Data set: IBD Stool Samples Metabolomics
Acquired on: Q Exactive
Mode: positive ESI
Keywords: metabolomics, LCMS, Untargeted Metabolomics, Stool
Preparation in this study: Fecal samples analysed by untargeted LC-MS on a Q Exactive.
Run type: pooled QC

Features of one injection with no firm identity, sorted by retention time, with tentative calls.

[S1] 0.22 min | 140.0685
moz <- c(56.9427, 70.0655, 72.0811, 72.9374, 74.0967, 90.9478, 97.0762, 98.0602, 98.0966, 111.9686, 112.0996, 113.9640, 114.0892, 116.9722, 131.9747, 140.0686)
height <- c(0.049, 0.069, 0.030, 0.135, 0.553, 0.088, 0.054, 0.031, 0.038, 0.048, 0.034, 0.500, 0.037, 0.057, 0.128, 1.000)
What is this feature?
Composition C5H11NNaO2+; not identified further. This ion alone may not settle the call. Some main peaks are unassigned, so the spectrum may be mixed.

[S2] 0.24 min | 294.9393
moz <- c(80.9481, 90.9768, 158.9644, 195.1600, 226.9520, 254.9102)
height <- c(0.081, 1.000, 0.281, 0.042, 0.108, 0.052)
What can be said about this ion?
Likely inorganic or metal-containing ion.

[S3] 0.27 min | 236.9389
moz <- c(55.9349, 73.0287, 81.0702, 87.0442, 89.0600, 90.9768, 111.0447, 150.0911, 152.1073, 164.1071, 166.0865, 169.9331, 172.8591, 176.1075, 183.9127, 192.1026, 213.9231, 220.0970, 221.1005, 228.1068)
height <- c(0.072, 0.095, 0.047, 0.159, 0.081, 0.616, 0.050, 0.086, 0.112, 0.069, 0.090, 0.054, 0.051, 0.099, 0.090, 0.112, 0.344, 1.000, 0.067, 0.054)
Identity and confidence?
Not annotated.

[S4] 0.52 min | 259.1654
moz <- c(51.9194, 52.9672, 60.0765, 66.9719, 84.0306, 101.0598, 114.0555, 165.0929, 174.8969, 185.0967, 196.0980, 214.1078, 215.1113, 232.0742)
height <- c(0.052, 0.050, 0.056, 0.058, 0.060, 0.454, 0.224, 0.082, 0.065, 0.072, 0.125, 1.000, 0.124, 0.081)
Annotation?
Composition C12H23N2O4+; not identified further. Class: Carboxylic acids and derivatives. This scan alone may not settle the call.
Peak assignments: m/z 214.1078 C10H16NO4+ loss of C2H7N; m/z 196.0980 C10H14NO3+ loss of C2H9NO; m/z 114.0555 C5H8NO2+; m/z 101.0598 C5H9O2+

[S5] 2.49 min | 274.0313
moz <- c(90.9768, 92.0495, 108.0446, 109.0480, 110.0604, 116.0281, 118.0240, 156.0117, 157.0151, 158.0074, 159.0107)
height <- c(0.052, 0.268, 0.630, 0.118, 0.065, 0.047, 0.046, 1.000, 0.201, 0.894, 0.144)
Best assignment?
Low-mass fragments fit 108.0446 C6H6NO+, 92.0495 C6H6N+.

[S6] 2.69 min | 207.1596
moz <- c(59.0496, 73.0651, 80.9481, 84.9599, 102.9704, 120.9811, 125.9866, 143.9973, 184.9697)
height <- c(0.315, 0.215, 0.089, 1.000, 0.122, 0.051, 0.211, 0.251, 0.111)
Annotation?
Ion C10H23O4+, likely [M+H]+ of C10H22O4; structure open. Some main peaks are unassigned, so the spectrum may be mixed.

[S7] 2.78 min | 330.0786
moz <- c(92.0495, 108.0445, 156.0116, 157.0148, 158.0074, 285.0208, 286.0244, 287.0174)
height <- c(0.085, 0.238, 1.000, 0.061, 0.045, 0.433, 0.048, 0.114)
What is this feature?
Precursor loses C2H7N to 285.0208. Low-mass fragments fit 108.0445 C6H6NO+, 92.0495 C6H6N+.

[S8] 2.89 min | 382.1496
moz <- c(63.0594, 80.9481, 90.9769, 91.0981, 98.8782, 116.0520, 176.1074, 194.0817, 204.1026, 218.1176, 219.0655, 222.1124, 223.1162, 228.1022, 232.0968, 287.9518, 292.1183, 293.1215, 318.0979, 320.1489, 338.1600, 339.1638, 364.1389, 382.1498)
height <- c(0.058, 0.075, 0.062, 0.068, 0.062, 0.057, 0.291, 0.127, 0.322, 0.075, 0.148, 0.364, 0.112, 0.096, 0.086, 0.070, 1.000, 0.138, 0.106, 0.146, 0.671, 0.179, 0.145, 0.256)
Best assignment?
Ion C18H24NO8+, likely [M+H]+ of C18H23NO8; structure open.
Peak assignments: m/z 382.1498 C18H24NO8+ (precursor); m/z 364.1389 C18H22NO7+ loss of H2O; m/z 338.1600 C17H24NO6+ loss of CO2; m/z 320.1489 C17H22NO5+ loss of CH2O3; m/z 318.0979 C16H16NO6+ loss of C2H8O2; m/z 292.1183 C15H18NO5+ loss of C3H6O3; m/z 232.0968 C13H14NO3+; m/z 228.1022 C14H14NO2+; m/z 222.1124 C12H16NO3+; m/z 219.0655 C12H11O4+; m/z 218.1176 C13H16NO2+; m/z 204.1026 C12H14NO2+; m/z 194.0817 C10H12NO3+; m/z 176.1074 C11H14NO+

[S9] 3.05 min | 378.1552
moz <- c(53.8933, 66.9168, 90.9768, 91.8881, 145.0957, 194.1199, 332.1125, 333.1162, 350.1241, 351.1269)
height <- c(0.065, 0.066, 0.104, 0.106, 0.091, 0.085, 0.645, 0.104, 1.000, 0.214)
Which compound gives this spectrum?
Composition C19H24NO7+; not identified further. This scan alone may not settle the call.
Peak assignments: m/z 350.1241 C17H20NO7+ loss of C2H4; m/z 332.1125 C17H18NO6+ loss of C2H6O

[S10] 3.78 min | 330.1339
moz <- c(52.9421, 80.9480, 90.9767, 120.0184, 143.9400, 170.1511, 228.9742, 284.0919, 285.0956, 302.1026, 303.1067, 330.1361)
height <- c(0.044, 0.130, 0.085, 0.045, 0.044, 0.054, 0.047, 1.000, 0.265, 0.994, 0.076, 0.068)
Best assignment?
Ion C18H20NO5+, likely [M+H]+ of C18H19NO5; structure open. This scan alone may not settle the call.
Peak assignments: m/z 330.1361 C18H20NO5+ (precursor); m/z 302.1026 C16H16NO5+ loss of C2H4; m/z 284.0919 C16H14NO4+ loss of C2H6O

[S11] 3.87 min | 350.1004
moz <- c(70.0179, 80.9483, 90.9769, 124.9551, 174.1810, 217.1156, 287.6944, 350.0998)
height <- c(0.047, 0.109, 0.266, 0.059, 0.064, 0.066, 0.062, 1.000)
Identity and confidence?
Composition C18H17NNaO5+; not identified further. This ion alone may not settle the call.

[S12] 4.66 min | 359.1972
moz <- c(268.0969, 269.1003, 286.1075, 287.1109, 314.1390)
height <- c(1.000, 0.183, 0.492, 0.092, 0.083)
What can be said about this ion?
Tentative composition C20H27N2O4+. Some main peaks are unassigned, so the spectrum may be mixed.

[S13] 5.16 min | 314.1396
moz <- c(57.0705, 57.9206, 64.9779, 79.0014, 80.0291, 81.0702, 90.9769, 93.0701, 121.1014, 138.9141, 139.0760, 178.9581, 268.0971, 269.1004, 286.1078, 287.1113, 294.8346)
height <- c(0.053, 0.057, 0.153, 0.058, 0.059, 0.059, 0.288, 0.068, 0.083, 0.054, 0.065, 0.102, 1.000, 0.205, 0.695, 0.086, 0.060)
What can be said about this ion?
Likely Coumarin 314, CCOC(=O)c1cc2cc3c4c(c2oc1=O)CCCN4CCC3 (C18H19NO4, [M+H]+). Class: Coumarins and derivatives.
Chance of each structure for C18H19NO4 [M+H]+: 85% Coumarin 314, CCOC(=O)c1cc2cc3c4c(c2oc1=O)CCCN4CCC3; 15% something else
Peak assignments: m/z 286.1078 C16H16NO4+ loss of C2H4; m/z 268.0971 C16H14NO3+ loss of C2H6O; m/z 139.0760 C8H11O2+; m/z 121.1014 C9H13+; m/z 93.0701 C7H9+; m/z 81.0702 C6H9+; m/z 57.0705 C4H9+

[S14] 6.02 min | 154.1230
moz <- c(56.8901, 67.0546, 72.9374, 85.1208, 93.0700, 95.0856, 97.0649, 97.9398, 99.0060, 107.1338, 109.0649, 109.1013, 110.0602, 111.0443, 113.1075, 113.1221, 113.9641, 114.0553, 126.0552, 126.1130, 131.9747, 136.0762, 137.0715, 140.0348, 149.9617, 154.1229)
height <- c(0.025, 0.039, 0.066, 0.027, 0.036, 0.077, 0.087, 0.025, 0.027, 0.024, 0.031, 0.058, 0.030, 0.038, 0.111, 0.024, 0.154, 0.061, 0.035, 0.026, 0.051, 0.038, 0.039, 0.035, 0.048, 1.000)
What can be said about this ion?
Tentative composition C9H16NO+.

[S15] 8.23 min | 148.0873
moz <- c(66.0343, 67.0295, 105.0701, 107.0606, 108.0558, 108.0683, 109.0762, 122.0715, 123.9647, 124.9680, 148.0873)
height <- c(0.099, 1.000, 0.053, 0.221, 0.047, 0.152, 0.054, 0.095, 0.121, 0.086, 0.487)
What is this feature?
Tentative composition C8H10N3+.
Peak assignments: m/z 148.0873 C8H10N3+ (precursor); m/z 122.0715 C6H8N3+ loss of C2H2; m/z 109.0762 C6H9N2+ loss of C2HN; m/z 108.0683 C6H8N2+•; m/z 108.0558 C5H6N3+ loss of C3H4; m/z 107.0606 C6H7N2+ loss of C2H3N; m/z 67.0295 C3H3N2+ loss of C5H7N; m/z 66.0343 C4H4N+ loss of C4H6N2

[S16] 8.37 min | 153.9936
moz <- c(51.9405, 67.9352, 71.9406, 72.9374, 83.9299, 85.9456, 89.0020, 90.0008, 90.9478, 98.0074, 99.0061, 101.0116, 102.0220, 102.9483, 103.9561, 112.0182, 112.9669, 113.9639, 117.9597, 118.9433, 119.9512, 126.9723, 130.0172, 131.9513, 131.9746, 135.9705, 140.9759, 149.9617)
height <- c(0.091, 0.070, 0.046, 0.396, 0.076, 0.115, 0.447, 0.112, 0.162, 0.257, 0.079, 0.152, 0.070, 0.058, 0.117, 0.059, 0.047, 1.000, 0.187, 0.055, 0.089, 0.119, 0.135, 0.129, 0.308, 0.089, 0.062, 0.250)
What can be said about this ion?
Likely inorganic or metal-containing ion.
